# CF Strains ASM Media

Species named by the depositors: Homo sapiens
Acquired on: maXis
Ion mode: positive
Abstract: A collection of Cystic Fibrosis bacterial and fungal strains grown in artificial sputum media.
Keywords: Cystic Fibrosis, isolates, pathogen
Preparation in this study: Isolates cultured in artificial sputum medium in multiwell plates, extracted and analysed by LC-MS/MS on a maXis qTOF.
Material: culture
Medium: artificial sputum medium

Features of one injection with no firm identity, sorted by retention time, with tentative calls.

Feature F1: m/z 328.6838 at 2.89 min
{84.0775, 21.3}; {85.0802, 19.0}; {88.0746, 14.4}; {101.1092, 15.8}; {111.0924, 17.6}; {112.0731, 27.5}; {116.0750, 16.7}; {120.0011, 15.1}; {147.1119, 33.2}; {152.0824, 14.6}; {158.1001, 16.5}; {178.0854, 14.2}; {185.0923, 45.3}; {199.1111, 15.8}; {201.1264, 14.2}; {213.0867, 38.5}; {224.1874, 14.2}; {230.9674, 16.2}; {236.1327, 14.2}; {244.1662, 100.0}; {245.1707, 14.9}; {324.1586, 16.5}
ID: Low-mass fragments fit 111.0924 C6H11N2+, 88.0746 C4H10NO+.

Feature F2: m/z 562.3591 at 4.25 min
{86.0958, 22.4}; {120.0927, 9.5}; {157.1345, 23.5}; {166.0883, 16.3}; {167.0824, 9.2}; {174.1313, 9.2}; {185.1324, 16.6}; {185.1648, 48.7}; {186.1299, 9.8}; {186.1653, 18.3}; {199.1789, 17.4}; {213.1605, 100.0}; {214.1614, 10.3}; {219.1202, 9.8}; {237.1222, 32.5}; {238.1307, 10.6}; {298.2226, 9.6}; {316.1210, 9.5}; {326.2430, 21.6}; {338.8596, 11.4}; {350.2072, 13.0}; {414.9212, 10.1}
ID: Best ion formula, uncertain: C29H48N5O6+.
Possible structures for C29H47N5O6 [M+H]+ (probability): CCC(C)C(NC(=O)C(C)NC(=O)C(CC(C)C)NC(=O)C(N)C(C)C)C(=O)NC(Cc1ccccc1)C(=O)O (in silico): 8%; CCC(C)C(NC(=O)C(C)NC(=O)C(N)Cc1ccccc1)C(=O)NC(CC(C)C)C(=O)NC(C(=O)O)C(C)C: 5%; CCC(C)C(NC(=O)C(C)N)C(=O)NC(CC(C)C)C(=O)NC(C(=O)NC(Cc1ccccc1)C(=O)O)C(C)C (in silico): 3%; not listed: 84%
Annotated peaks: m/z 350.2072 C18H28N3O4+; m/z 326.2430 C17H32N3O3+; m/z 298.2226 C14H28N5O2+; m/z 238.1307 C10H16N5O2+; m/z 213.1605 C11H21N2O2+; m/z 185.1648 C10H21N2O+; m/z 185.1324 C14H17+; m/z 167.0824 C8H11N2O2+; m/z 157.1345 C8H17N2O+; m/z 86.0958 C5H12N+

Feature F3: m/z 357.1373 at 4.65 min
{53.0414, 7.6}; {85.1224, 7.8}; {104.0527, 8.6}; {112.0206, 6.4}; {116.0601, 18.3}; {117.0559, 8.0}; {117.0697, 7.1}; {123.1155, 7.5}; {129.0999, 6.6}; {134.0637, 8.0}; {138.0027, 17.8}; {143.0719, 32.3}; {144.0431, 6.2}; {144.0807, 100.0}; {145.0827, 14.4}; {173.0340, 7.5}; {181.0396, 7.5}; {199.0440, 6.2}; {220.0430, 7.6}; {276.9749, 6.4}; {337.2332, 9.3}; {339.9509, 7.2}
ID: Low-mass fragments fit 144.0807 C10H10N+, 117.0697 C9H9+.

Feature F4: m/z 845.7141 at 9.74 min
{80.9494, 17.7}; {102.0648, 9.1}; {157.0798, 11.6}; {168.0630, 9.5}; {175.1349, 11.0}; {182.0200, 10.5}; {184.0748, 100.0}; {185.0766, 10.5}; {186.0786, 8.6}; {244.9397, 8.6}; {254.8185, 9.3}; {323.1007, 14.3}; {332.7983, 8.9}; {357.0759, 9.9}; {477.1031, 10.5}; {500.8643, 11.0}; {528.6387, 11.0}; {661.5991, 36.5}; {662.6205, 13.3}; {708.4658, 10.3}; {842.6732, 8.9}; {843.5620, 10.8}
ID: Tentatively the lipid PC O-40:2 (C48H94NO7P, [M+NH4]+).

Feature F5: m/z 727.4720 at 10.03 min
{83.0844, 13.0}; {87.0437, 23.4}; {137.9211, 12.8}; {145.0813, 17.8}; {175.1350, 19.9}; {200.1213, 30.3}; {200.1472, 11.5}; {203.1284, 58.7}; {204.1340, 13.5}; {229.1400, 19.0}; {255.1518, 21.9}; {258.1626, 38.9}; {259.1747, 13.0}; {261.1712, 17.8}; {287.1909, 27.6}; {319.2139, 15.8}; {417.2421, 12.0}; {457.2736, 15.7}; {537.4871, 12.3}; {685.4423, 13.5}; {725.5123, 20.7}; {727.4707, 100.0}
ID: Low-mass fragments fit 87.0437 C4H7O2+, 83.0844 C6H11+.

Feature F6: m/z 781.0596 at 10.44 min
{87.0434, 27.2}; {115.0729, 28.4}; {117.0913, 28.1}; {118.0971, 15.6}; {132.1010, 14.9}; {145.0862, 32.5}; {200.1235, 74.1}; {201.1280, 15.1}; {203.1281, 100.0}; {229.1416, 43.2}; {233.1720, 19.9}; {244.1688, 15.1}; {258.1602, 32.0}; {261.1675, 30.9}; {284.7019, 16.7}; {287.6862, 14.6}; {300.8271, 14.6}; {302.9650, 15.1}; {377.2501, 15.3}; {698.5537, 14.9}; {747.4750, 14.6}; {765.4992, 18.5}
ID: Low-mass fragments fit 118.0971 C4H12N3O+, 87.0434 C4H7O2+.

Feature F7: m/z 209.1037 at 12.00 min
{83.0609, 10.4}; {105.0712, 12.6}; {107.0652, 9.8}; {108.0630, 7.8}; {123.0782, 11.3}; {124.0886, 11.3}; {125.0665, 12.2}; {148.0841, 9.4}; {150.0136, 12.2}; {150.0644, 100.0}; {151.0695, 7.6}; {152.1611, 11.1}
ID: Best ion formula, uncertain: C9H13N4O2+. A better scan would help confirm this. Much of the strong signal is not assigned to this ion.

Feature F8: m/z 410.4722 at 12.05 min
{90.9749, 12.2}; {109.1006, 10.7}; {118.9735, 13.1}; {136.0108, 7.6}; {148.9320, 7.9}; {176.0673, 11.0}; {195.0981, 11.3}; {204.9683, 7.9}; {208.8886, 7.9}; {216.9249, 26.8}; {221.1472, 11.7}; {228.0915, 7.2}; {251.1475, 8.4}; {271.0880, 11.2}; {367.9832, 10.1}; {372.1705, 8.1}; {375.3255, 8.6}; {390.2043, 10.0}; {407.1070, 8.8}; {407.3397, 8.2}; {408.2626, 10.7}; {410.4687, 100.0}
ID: Best ion formula, uncertain: C28H60N+. A better scan would help confirm this.

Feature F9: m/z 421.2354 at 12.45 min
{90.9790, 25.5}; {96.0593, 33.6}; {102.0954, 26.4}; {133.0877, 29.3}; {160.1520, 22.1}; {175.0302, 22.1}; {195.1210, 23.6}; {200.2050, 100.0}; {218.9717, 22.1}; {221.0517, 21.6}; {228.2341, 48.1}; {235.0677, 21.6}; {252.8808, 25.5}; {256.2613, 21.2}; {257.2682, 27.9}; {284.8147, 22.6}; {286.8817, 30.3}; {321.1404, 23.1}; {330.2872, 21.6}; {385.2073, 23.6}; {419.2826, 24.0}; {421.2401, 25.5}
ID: Best ion formula, uncertain: C18H39NaO7P+. A better scan would help confirm this. Much of the strong signal is not assigned to this ion.

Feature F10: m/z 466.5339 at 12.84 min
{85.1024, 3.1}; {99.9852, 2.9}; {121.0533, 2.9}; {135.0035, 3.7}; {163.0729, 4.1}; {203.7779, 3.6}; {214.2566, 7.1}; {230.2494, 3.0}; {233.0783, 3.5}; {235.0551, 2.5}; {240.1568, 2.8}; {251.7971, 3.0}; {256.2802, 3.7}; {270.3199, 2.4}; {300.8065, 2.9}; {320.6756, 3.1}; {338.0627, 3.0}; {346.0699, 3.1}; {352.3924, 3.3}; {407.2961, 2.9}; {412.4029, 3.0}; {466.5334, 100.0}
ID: Best ion formula, uncertain: C32H68N+. A better scan would help confirm this.
